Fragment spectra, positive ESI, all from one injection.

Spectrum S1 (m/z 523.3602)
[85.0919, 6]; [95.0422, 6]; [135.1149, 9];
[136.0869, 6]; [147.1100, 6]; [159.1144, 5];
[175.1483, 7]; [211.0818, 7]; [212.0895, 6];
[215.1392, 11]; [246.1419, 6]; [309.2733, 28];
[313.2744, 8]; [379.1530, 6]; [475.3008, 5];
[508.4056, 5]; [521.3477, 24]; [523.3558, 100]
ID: Tentative composition C28H52NaO7+. A better scan would help confirm this. Observed at 9.1 min.

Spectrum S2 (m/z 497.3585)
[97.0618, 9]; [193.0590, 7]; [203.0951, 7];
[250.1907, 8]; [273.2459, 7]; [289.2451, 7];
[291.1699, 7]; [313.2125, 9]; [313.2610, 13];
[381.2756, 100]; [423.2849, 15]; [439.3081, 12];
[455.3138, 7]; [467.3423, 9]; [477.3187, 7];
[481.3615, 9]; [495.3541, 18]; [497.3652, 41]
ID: Tentative composition C30H50NaO4+. Observed at 9.1 min.
Annotated peaks: m/z 97.0618 C4H10NaO+; m/z 313.2125 C19H30NaO2+; m/z 381.2756 C24H38NaO2+; m/z 423.2849 C26H40NaO3+ loss of C4H10O; m/z 455.3138 C27H44NaO4+ loss of C3H6

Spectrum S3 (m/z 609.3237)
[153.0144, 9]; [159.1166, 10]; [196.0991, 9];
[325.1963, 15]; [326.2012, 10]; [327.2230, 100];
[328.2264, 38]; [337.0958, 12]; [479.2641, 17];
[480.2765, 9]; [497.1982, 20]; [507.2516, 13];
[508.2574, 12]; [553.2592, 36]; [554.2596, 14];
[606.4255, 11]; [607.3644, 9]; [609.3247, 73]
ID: Precursor loses C4H8 to 553.2592. Low-mass fragments fit 159.1166 C12H15+. No confident formula. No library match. Observed at 9.1 min.

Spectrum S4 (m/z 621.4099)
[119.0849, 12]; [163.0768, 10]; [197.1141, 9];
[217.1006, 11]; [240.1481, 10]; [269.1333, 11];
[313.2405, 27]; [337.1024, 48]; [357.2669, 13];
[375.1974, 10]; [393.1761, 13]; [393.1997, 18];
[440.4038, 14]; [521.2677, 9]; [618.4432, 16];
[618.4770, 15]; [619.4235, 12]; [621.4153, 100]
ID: Low-mass fragments fit 119.0849 C9H11+. No confident formula. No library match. Observed at 9.1 min.

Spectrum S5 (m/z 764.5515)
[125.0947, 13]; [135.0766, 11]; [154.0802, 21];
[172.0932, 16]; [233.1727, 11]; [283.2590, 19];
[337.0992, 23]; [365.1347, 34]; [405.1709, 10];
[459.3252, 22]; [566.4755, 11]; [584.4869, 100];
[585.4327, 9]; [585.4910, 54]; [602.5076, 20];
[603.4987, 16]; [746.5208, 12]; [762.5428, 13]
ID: Precursor loses C6H12O6 to 584.4869. No confident formula. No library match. Observed at 9.4 min.

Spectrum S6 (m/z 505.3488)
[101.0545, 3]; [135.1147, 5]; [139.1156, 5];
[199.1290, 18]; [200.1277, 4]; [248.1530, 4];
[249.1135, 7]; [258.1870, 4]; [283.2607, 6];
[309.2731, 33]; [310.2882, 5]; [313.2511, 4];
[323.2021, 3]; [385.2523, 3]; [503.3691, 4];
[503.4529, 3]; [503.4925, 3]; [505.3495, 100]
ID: Tentative composition C28H50NaO6+. A better scan would help confirm this. Observed at 9.4 min.

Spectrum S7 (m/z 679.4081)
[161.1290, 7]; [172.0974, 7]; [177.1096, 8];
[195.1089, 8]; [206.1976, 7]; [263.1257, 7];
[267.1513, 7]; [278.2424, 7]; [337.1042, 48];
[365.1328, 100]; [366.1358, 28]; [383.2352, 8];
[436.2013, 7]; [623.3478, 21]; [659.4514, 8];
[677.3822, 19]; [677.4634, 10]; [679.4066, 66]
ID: Precursor loses C4H8 to 623.3478. No confident formula. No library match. Observed at 9.4 min.

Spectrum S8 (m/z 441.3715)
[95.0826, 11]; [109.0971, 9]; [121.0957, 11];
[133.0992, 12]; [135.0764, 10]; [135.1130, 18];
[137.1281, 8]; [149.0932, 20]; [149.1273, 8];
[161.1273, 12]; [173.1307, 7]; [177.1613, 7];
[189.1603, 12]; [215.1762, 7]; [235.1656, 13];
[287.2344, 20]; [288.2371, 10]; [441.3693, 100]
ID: The ion is C30H49O2+. A better scan would help confirm this. Observed at 9.4 min.

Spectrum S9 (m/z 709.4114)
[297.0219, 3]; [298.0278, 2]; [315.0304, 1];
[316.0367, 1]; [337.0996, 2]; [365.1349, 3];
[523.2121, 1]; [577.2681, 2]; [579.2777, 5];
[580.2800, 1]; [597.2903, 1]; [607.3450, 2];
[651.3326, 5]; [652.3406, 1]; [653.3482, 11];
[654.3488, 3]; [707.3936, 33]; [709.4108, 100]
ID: Precursor loses C4H8 to 653.3482. Ranked ion formulas (unconfirmed): C36H62NaO12+ (82% of fragment height). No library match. Observed at 9.7 min.

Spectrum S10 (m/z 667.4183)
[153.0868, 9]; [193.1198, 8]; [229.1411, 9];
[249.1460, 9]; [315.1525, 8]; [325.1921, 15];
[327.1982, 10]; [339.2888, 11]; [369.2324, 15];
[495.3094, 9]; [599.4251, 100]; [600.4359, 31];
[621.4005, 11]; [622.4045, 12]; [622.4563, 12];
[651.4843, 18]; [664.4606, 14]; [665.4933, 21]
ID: Tentative composition C38H60NaO8+. A better scan would help confirm this. Observed at 9.7 min.
Annotated peaks: m/z 193.1198 C10H18NaO2+; m/z 229.1411 C10H22NaO4+; m/z 249.1460 C13H22NaO3+; m/z 339.2888 C21H39O3+; m/z 495.3094 C31H43O5+; m/z 600.4359 C37H60O6+•

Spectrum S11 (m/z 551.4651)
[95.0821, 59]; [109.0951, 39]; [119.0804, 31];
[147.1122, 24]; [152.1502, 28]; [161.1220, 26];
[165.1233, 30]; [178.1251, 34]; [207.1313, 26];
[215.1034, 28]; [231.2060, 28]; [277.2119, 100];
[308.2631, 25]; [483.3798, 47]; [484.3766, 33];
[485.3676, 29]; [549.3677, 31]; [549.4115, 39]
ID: Low-mass fragments fit 147.1122 C6H15N2O2+, 119.0804 C4H11N2O2+. No confident formula. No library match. Observed at 9.8 min.

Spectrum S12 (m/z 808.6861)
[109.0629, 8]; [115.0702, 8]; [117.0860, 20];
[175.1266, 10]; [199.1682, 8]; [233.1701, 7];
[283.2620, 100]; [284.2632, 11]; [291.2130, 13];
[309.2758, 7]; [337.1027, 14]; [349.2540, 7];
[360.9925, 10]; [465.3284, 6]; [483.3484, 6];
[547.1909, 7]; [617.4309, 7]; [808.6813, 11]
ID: Tentatively CCCCCCCCCCCCCCCC(=O)OCCOCCOCCOCCOCCOCCOCCOCCOCCCCCCCCCCCCC or a related isomer (C45H90O10, [M+NH4]+). A better scan would help confirm this. Observed at 9.8 min.
Annotated peaks: m/z 199.1682 C12H23O2+; m/z 283.2620 C18H35O2+; m/z 808.6813 C45H94NO10+ precursor
Possible structures for C45H90O10 [M+NH4]+ (probability): CCCCCCCCCCCCCCCC(=O)OCCOCCOCCOCCOCCOCCOCCOCCOCCCCCCCCCCCCC 0.70; other 0.30

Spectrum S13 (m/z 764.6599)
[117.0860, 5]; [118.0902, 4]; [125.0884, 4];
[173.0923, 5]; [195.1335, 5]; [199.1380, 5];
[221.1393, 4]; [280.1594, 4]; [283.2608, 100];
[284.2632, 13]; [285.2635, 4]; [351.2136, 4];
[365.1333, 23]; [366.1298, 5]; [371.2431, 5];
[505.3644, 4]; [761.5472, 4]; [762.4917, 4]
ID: Tentative composition C43H90NO9+. A better scan would help confirm this. Observed at 9.9 min.
Annotated peaks: m/z 283.2608 C18H35O2+; m/z 371.2431 C20H35O6+
Possible structures for C43H86O9 [M+NH4]+ (probability): CCCCCCCCCCCCCCCC(=O)OCCOCCOCCOCCOCCOCCOCCOCCCCCCCCCCCCC 0.34; other 0.66

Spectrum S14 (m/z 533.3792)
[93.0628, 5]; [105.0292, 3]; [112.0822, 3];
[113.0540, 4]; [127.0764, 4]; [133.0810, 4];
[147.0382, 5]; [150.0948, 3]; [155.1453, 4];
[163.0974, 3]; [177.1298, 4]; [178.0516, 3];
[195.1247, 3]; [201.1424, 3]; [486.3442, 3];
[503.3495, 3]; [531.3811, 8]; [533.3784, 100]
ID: Tentative composition C30H54NaO6+. Another ion of the same compound would help confirm this. Observed at 9.9 min.

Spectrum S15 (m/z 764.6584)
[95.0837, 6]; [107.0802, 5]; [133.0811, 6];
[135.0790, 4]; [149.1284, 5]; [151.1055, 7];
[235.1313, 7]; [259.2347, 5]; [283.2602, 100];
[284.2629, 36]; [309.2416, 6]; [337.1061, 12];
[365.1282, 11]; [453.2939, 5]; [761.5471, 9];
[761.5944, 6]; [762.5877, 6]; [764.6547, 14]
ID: Tentative composition C43H90NO9+. A better scan would help confirm this. Much of the strong signal is not assigned to this ion. Observed at 10.0 min.

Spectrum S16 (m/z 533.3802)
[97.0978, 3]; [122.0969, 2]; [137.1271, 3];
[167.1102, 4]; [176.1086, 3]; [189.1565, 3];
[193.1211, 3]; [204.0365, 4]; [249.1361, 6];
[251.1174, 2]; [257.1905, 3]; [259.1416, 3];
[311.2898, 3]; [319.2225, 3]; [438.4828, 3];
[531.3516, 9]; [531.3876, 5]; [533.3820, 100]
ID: Tentative composition C30H54NaO6+. Another ion of the same compound would help confirm this. Observed at 10.0 min.

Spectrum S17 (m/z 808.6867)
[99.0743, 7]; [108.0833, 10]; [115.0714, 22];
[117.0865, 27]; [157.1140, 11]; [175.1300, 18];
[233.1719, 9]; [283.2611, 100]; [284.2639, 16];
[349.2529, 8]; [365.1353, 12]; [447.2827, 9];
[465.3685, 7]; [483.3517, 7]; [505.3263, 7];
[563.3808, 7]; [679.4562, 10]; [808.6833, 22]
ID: Tentative composition C45H94NO10+. A better scan would help confirm this. Observed at 10.0 min.

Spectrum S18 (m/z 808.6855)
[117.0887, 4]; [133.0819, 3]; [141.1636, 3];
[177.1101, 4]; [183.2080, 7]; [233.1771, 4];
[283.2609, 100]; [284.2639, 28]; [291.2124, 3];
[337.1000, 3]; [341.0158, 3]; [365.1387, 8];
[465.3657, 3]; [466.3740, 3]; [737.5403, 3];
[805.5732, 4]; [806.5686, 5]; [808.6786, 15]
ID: Tentative composition C45H94NO10+. Observed at 10.1 min.
Annotated peaks: m/z 283.2609 C18H35O2+; m/z 808.6786 C45H94NO10+ precursor
Possible structures for C45H90O10 [M+NH4]+ (probability): CCCCCCCCCCCCCCCC(=O)OCCOCCOCCOCCOCCOCCOCCOCCOCCCCCCCCCCCCC 0.48; other 0.52

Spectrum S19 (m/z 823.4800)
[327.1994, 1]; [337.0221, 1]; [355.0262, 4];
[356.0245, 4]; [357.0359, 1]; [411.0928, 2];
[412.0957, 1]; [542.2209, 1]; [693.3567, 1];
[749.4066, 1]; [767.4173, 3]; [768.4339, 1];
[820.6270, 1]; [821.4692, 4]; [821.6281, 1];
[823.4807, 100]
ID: Tentative composition C42H72NaO14+. A better scan would help confirm this. Observed at 10.1 min.

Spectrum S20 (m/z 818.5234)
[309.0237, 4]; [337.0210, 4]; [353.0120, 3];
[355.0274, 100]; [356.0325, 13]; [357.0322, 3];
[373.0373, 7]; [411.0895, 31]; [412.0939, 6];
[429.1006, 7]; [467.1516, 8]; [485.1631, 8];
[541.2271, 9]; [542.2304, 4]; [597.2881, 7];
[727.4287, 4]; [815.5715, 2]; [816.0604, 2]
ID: Tentative composition C42H76NO14+. Another ion of the same compound would help confirm this. Observed at 10.1 min.
Annotated peaks: m/z 309.0237 C13H9O9+; m/z 355.0274 C14H11O11+; m/z 373.0373 C14H13O12+; m/z 411.0895 C18H19O11+; m/z 429.1006 C18H21O12+

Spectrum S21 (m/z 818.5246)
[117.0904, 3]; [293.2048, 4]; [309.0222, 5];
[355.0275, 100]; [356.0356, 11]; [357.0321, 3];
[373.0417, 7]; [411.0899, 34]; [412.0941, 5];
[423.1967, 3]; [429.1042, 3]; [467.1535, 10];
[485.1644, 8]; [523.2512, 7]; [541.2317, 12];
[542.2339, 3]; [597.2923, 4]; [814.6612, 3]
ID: Tentative composition C42H76NO14+. Another ion of the same compound would help confirm this. Observed at 10.2 min.
Annotated peaks: m/z 309.0222 C13H9O9+; m/z 355.0275 C14H11O11+; m/z 356.0356 C14H12O11+•; m/z 411.0899 C18H19O11+

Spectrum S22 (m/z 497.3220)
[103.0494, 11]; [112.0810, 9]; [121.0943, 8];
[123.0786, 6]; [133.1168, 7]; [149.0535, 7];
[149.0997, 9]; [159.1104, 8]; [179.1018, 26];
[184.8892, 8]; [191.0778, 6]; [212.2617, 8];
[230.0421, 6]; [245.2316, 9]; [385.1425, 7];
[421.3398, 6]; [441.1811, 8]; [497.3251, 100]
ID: The ion is C29H46NaO5+. Another ion of the same compound would help confirm this. Observed at 10.2 min.

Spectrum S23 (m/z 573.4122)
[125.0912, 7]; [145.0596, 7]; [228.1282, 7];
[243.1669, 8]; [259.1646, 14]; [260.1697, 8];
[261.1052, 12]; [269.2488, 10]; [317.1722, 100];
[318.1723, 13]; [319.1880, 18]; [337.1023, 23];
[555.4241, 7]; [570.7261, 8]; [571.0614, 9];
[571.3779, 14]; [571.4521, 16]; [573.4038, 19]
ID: Tentative composition C35H57O6+. Observed at 10.2 min.
Annotated peaks: m/z 317.1722 C19H25O4+; m/z 319.1880 C19H27O4+

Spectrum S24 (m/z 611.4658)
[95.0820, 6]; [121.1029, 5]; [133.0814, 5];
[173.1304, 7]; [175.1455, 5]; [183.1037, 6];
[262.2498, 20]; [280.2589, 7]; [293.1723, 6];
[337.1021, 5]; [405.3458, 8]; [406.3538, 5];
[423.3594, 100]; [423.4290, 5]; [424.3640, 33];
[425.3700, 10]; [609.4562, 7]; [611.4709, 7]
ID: Tentative composition C39H63O5+. A better scan would help confirm this. Observed at 10.3 min.
Annotated peaks: m/z 423.3594 C30H47O+; m/z 611.4709 C39H63O5+ precursor

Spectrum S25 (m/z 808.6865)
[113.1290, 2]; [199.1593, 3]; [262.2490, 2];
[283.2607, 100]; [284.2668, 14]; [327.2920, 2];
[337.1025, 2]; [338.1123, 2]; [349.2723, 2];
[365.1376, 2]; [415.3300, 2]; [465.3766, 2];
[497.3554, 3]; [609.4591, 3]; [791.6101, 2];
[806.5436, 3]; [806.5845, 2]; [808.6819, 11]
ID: Tentative composition C45H94NO10+. A better scan would help confirm this. Observed at 10.3 min.

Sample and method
Organism: Homo sapiens
Mass spectrometer: maXis
Study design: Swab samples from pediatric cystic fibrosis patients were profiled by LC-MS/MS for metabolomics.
Clinical group: pediatric cystic fibrosis
Method: maXis LC-MS/MS
Title: Pediatric CF samples
Accession: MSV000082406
